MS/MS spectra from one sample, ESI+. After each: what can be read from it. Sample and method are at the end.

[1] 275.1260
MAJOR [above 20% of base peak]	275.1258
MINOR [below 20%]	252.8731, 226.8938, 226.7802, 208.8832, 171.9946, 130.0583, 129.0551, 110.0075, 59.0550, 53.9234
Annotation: Ion formula probably C14H20NaO4+. Another ion of the same compound would help confirm this. Retention 3.9 min.

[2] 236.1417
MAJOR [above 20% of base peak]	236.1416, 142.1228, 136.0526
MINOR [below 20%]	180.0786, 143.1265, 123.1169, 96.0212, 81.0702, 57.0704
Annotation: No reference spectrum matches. No confident formula. Fragments with one fitting formula: 142.1228 C8H16NO+. Retention 4.0 min.

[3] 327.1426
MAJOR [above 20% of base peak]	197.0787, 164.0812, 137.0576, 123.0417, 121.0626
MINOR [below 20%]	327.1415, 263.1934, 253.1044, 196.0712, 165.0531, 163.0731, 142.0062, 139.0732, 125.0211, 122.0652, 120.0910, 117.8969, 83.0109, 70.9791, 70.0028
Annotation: Likely formula C14H24O7 ([M+Na]+, ion C14H24NaO7+). Retention 4.2 min.
Peak formulas, by exact mass: 327.1415 precursor; 253.1044 C11H18NaO5+ (C3H6O2 lost); 197.0787 C8H14NaO4+ (C6H10O3 lost); 165.0531 C7H10NaO3+ (C7H14O4 lost); 163.0731 C8H12NaO2+ (C6H12O5 lost); 139.0732 C6H12NaO2+ (C8H12O5 lost); 137.0576 C6H10NaO2+ (C8H14O5 lost); 125.0211 C4H6NaO3+; 123.0417 C5H8NaO2+; 121.0626 C6H10NaO+; 83.0109 C2H4NaO2+

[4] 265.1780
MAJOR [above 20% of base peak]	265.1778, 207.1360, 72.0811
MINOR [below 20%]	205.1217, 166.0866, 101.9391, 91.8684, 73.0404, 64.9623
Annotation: Ion formula probably C14H26NaO3+. A better scan would help confirm this. Retention 4.3 min.
Peak formulas, by exact mass: 265.1778 precursor; 207.1360 C11H20NaO2+ (C3H6O lost)

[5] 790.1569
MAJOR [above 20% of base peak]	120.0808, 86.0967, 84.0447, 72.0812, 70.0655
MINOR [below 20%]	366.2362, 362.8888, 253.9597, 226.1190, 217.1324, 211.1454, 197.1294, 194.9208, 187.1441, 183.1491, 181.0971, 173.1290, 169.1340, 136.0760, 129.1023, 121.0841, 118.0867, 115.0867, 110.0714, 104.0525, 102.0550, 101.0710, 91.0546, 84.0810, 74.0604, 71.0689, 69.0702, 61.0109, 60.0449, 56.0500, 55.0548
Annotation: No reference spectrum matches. No confident formula. Fragments with one fitting formula: 173.1290 C8H17N2O2+, 169.1340 C9H17N2O+, 136.0760 C8H10NO+, 129.1023 C6H13N2O+, 120.0808 C8H10N+, 110.0714 C5H8N3+, 101.0710 C4H9N2O+, 86.0967 C5H12N+, 84.0810 C5H10N+, 84.0447 C4H6NO+, 74.0604 C3H8NO+, 72.0812 C4H10N+, 70.0655 C4H8N+, 56.0500 C3H6N+. Possible markers: 120.0808 (phenylalanine immonium), 86.0967 (leucine or isoleucine immonium), 84.0447 (glutamate or glutamine fragment). Retention 4.5 min.

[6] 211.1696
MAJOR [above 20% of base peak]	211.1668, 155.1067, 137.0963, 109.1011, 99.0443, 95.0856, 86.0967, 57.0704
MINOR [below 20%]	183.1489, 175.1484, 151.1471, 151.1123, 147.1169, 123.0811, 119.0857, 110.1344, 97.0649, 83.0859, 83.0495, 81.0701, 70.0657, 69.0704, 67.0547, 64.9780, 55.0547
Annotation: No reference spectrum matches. No confident formula. Losses from the precursor: C4H8 to 155.1067. Fragments with one fitting formula: 155.1067 C9H15O2+, 151.1123 C10H15O+, 137.0963 C9H13O+, 123.0811 C8H11O+, 109.1011 C8H13+, 99.0443 C5H7O2+, 97.0649 C6H9O+, 95.0856 C7H11+, 83.0859 C6H11+, 83.0495 C5H7O+, 81.0701 C6H9+, 69.0704 C5H9+, 67.0547 C5H7+, 57.0704 C4H9+. Retention 4.8 min.

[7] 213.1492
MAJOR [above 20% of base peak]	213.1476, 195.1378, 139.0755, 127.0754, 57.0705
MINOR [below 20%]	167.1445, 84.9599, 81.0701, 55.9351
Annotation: Likely formula C12H20O3 ([M+H]+, ion C12H21O3+). Retention 4.9 min.
Peak formulas, by exact mass: 213.1476 precursor; 195.1378 C12H19O2+ (H2O lost); 139.0755 C8H11O2+ (C4H10O lost); 127.0754 C7H11O2+ (C5H10O lost); 81.0701 C6H9+ (C6H12O3 lost); 57.0705 C4H9+ (C8H12O3 lost)

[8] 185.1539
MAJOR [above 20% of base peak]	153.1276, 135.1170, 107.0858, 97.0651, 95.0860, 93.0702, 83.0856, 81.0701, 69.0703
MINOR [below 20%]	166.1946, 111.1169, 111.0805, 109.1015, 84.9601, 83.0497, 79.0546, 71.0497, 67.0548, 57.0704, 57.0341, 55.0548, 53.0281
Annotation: Likely formula C11H20O2 ([M+H]+, ion C11H21O2+). Retention 4.9 min.
Peak formulas, by exact mass: 153.1276 C10H17O+ (CH4O lost); 135.1170 C10H15+ (CH6O2 lost); 111.1169 C8H15+ (C3H6O2 lost); 111.0805 C7H11O+ (C4H10O lost); 109.1015 C8H13+ (C3H8O2 lost); 107.0858 C8H11+ (C3H10O2 lost); 97.0651 C6H9O+ (C5H12O lost); 95.0860 C7H11+ (C4H10O2 lost); 93.0702 C7H9+ (C4H12O2 lost); 83.0856 C6H11+ (C5H10O2 lost); 83.0497 C5H7O+ (C6H14O lost); 81.0701 C6H9+ (C5H12O2 lost); 79.0546 C6H7+ (C5H14O2 lost); 71.0497 C4H7O+ (C7H14O lost); 69.0703 C5H9+ (C6H12O2 lost); 67.0548 C5H7+ (C6H14O2 lost); 57.0704 C4H9+ (C7H12O2 lost); 57.0341 C3H5O+ (C8H16O lost); 55.0548 C4H7+ (C7H14O2 lost)

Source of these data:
Source: Pseudomonas psychrophila
Instrument: Q Exactive
Study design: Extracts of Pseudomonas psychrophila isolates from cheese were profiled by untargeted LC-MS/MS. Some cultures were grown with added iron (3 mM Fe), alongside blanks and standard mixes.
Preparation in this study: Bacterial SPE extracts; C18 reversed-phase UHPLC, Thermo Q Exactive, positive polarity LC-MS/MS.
This injection: method: C18 RP, positive, Q Exactive
Data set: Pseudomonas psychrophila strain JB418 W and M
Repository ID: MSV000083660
